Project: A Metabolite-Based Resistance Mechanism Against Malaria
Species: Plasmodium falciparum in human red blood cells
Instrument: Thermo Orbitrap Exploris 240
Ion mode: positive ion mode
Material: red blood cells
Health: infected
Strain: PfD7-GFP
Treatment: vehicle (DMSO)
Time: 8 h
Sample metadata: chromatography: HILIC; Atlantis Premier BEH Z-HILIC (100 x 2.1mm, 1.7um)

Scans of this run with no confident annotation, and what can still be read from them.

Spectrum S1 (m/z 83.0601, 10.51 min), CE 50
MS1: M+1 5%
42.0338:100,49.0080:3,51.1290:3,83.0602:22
Composition C4H7N2+; not identified further. A better scan would help confirm this. (p = 0.97).
Peak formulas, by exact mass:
m/z 83.0602 C4H7N2+ (precursor)
m/z 42.0338 C2H4N+ (loss of C2H3N)

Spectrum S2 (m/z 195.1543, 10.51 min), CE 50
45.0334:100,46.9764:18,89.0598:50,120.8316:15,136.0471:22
No confident formula. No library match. The spectrum may be mixed.

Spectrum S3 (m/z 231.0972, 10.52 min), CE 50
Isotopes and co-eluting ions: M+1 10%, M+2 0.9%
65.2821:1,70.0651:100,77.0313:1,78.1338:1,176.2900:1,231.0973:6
C9H15N2O5+; most likely C9H14N2O5 as [M+H]+. No structure assigned. A better scan would help confirm this. (p = 0.73).
Peak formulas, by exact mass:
m/z 231.0973 C9H15N2O5+ (precursor)
m/z 70.0651 C4H8N+ (loss of C5H7NO5)

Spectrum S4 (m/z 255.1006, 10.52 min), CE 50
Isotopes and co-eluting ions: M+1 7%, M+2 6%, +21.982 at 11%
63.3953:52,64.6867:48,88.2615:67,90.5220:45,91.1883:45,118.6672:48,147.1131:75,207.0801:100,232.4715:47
Tentative composition C8H19N2O5S+. A better scan would help confirm this. Some main peaks are unassigned, so the spectrum may be mixed.

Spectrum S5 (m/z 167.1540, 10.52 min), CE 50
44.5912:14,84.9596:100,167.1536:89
Reads as inorganic or metal-containing ion. A better scan would help confirm this. (p = 0.78) The spectrum may be mixed.

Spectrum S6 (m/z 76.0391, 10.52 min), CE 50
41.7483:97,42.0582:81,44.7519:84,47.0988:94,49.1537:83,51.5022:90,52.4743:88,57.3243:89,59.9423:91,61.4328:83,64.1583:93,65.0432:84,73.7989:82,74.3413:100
Tentative composition C2H6NO2+. Some main peaks are unassigned, so the spectrum may be mixed.

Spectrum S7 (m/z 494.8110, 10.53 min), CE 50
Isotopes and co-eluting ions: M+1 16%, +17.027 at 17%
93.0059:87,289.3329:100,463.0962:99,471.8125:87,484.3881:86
Reads as inorganic or metal-containing ion. A better scan would help confirm this. (p = 0.78)

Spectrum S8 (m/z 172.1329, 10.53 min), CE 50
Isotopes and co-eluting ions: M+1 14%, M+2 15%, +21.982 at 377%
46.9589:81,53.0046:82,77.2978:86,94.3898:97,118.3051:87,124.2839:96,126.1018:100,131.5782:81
Tentative composition C9H18NO2+. Some main peaks are unassigned, so the spectrum may be mixed.

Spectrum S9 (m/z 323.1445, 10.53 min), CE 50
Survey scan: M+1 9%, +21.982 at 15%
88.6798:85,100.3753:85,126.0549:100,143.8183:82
Composition C12H23N2O8+; not identified further. A better scan would help confirm this. Some main peaks are unassigned, so the spectrum may be mixed.

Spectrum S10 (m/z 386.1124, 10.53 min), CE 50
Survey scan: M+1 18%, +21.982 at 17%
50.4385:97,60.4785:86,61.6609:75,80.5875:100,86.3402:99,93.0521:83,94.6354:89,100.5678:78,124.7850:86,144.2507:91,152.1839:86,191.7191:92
Tentative composition C14H20N5O6S+. A better scan would help confirm this. Some main peaks are unassigned, so the spectrum may be mixed.

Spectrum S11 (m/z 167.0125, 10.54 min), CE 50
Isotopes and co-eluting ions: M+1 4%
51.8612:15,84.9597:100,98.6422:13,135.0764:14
Probably not a sample metabolite as such: calcium adduct ion, CaC5H7N2O2+. A better scan would help confirm this. (p = 0.74)

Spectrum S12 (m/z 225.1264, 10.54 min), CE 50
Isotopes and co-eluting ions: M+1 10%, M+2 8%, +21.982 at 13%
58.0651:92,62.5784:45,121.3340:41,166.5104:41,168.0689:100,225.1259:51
Composition C8H21N2O3S+; not identified further. (p = 0.99).
Peak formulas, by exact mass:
m/z 225.1259 C8H21N2O3S+ (precursor)
m/z 168.0689 C5H14NO3S+ (loss of C3H7N)
m/z 58.0651 C3H8N+ (loss of C5H13NO3S)
Possible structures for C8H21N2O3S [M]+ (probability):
3-aminopropyl-dimethyl-(3-sulfopropyl)azanium, C[N+](C)(CCCN)CCCS(=O)(=O)O, p=0.30
something else, p=0.70

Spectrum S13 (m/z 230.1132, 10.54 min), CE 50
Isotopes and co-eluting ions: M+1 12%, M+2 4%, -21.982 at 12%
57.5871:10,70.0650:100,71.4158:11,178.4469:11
Composition C9H16N3O4+; not identified further. A better scan would help confirm this. (p = 0.95).
Peak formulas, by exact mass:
m/z 70.0650 C4H8N+ (loss of C5H8N2O4)
Possible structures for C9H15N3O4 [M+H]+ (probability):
Pro-Gly-Gly, O=C(O)CNC(=O)CNC(=O)C1CCCN1, p=0.22
something else, p=0.78

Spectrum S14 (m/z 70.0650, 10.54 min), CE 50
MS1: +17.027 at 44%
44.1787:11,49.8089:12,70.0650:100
Tentative composition C4H8N+. Possibly formed in the source.

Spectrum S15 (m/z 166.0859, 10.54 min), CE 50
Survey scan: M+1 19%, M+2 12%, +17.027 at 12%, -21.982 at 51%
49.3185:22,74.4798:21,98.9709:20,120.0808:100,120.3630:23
C9H12NO2+; most likely C9H11NO2 as [M+H]+. No structure assigned. A better scan would help confirm this. (p = 0.73).
Peak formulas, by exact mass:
m/z 120.0808 C8H10N+ (loss of CH2O2)
Possible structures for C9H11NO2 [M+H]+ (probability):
Phenylalanine, NC(Cc1ccccc1)C(=O)O, p=0.10
something else, p=0.90

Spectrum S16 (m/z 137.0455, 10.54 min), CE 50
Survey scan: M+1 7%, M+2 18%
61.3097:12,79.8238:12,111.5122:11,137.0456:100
Composition C5H5N4O+; not identified further. A better scan would help confirm this.

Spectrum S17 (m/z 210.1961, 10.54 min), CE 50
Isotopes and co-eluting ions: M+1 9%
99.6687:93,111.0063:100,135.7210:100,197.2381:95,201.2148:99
Composition C12H24N3+; not identified further. A better scan would help confirm this. Some main peaks are unassigned, so the spectrum may be mixed.

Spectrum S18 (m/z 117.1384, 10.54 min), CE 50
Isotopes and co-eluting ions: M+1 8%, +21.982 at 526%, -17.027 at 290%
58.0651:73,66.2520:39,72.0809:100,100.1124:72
C6H17N2+; most likely C6H16N2 as [M+H]+. No structure assigned. Likely class: Organonitrogen compounds. (p = 0.98).
Peak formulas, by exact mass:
m/z 100.1124 C6H14N+ (loss of NH3)
m/z 72.0809 C4H10N+ (loss of C2H7N)
m/z 58.0651 C3H8N+ (loss of C3H9N)

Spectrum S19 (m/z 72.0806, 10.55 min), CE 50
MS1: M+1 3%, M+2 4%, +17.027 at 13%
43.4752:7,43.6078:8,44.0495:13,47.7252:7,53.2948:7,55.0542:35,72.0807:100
C4H10N+; most likely C4H9N as [M+H]+. No structure assigned. (p = 0.88).
Peak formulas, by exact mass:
m/z 72.0807 C4H10N+ (precursor)
m/z 55.0542 C4H7+ (loss of NH3)
m/z 44.0495 C2H6N+ (loss of C2H4)
Possible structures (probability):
Pyrrolidine, C1CCNC1 as [M+H]+, p=0.22
1-aminobutan-2-ol, CCC(O)CN as [M+H-H2O]+, p=0.03
something else, p=0.75

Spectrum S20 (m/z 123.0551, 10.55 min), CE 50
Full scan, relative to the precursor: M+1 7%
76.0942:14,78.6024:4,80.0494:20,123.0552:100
C6H7N2O+; most likely C6H6N2O as [M+H]+. No structure assigned. A better scan would help confirm this. (p = 0.78).
Peak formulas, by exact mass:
m/z 123.0552 C6H7N2O+ (precursor)
m/z 80.0494 C5H6N+ (loss of HNCO)
Possible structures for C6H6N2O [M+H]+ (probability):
Nicotinamide, NC(=O)c1cccnc1, p=0.44
Isonicotinamide, NC(=O)c1ccncc1, p=0.13
2-(nitrosomethyl)pyridine, O=NCc1ccccn1, p=0.03
something else, p=0.40

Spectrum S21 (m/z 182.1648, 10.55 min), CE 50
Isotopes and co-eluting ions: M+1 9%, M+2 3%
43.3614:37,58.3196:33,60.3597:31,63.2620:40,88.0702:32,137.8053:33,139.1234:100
Composition C10H20N3+; not identified further. A better scan would help confirm this. Some main peaks are unassigned, so the spectrum may be mixed.

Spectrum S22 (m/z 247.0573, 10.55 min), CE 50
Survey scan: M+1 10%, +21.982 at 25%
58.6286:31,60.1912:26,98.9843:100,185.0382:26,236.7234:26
Composition C6H16O8P+; not identified further. A better scan would help confirm this. Some main peaks are unassigned, so the spectrum may be mixed.

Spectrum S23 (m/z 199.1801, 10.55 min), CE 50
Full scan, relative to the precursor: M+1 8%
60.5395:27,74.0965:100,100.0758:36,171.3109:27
C11H23N2O+; most likely C11H22N2O as [M+H]+. No structure assigned. Likely class: Organic carbonic acids and derivatives. (p = 0.89).
Peak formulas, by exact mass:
m/z 100.0758 C5H10NO+ (loss of C6H13N)
m/z 74.0965 C4H12N+ (loss of C7H11NO)
Possible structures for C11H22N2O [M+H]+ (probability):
3-cyclohexyl-1,1-diethylurea, CCN(CC)C(=O)NC1CCCCC1, p=0.22
something else, p=0.78

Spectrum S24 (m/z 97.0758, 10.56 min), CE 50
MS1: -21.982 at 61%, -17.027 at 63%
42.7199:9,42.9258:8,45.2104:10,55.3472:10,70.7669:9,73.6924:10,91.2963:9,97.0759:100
Composition C5H9N2+; not identified further. A better scan would help confirm this.

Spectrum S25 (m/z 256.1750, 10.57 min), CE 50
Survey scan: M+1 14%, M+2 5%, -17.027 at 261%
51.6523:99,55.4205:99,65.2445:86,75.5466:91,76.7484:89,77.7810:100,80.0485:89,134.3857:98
Tentative composition C10H26NO6+. This ion alone may not settle the call. Some main peaks are unassigned, so the spectrum may be mixed.

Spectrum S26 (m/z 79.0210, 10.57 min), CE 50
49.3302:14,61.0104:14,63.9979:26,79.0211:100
C2H6OS, seen as [M+H]+; assigned to Dimethyl sulfoxide, C[S+](C)[O-]. (p = 0.90).
Peak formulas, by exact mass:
m/z 79.0211 C2H7OS+ (precursor)
m/z 61.0104 C2H5S+ (loss of H2O)
Possible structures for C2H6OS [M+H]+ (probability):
Dimethyl sulfoxide, C[S+](C)[O-], p=0.90
something else, p=0.10

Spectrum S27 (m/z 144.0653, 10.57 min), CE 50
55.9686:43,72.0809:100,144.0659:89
C6H10NO3+; most likely C6H9NO3 as [M+H]+. No structure assigned. A better scan would help confirm this. (p = 0.78) The spectrum may be mixed.
Peak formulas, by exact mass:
m/z 144.0659 C6H10NO3+ (precursor)
m/z 72.0809 C4H10N+ (loss of C2O3)
Possible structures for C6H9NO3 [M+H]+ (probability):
Trimethadione, CN1C(=O)OC(C)(C)C1=O, p=0.35
something else, p=0.65

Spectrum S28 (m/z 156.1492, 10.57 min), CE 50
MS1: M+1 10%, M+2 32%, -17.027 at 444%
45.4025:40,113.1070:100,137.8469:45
C8H18N3+; most likely C8H17N3 as [M+H]+. No structure assigned. (p = 0.81).
Peak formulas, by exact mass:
m/z 113.1070 C6H13N2+ (loss of C2H5N)

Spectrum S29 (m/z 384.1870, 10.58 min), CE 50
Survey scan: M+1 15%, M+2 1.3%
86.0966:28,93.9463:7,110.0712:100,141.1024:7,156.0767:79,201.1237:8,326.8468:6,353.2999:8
Tentatively CC(C)CC(NC(=O)C(N)CC(=O)O)C(=O)NC(Cc1cnc[nH]1)C(=O)O or a related isomer (C16H25N5O6, [M+H]+). Likely class: Polypeptides. (p = 0.51).
Peak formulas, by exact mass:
m/z 201.1237 C9H17N2O3+ (loss of C7H9N3O3)
m/z 156.0767 C6H10N3O2+
m/z 141.1024 C7H13N2O+
m/z 110.0712 C5H8N3+
m/z 86.0966 C5H12N+
